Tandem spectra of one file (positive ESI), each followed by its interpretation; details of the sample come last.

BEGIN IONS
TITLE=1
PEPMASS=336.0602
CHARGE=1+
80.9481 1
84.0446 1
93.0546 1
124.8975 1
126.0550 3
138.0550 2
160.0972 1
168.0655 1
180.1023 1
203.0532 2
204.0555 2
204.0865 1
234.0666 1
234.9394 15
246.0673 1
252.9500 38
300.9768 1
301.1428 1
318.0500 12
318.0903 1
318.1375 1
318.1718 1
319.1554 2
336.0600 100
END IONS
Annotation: Likely inorganic or metal-containing ion. tR 0.6 min.

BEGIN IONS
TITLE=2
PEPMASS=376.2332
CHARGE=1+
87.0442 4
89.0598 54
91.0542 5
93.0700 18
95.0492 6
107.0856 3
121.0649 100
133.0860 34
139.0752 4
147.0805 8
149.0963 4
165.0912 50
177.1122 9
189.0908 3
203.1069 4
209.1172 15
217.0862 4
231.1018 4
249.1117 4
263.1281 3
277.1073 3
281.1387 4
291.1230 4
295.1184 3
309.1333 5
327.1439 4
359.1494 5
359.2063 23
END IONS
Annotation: [M+NH4]+ of C18H30O7, probably OCCOCCOCCOCCOCCOCCOc1ccccc1. tR 6.8 min.
Possible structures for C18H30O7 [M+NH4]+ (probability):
OCCOCCOCCOCCOCCOCCOc1ccccc1 76%
none of these 24%
Peak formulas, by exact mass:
359.2063 C18H31O7+
281.1387 C15H21O5+
177.1122 C8H17O4+
165.0912 C10H13O2+
147.0805 C10H11O+
133.0860 C6H13O3+
121.0649 C8H9O+
95.0492 C6H7O+
93.0700 C7H9+
91.0542 C7H7+
89.0598 C4H9O2+

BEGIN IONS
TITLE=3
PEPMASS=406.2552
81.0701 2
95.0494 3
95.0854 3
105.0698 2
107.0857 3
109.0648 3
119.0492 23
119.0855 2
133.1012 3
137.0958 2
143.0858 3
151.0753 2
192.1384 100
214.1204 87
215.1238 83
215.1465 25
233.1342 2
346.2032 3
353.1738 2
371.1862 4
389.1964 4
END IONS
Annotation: Ion formula probably C24H34N2NaO2+. The selected precursor is its M+1 isotope peak. tR 7.9 min.

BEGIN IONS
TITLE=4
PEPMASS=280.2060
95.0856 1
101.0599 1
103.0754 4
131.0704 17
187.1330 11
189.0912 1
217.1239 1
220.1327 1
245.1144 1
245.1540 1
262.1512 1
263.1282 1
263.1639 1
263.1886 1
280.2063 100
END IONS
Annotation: Low-mass fragments fit 103.0754 C5H11O2+. tR 8.1 min.

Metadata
Source given for the study: environmental samples
Mass spectrometer: Q Exactive
Study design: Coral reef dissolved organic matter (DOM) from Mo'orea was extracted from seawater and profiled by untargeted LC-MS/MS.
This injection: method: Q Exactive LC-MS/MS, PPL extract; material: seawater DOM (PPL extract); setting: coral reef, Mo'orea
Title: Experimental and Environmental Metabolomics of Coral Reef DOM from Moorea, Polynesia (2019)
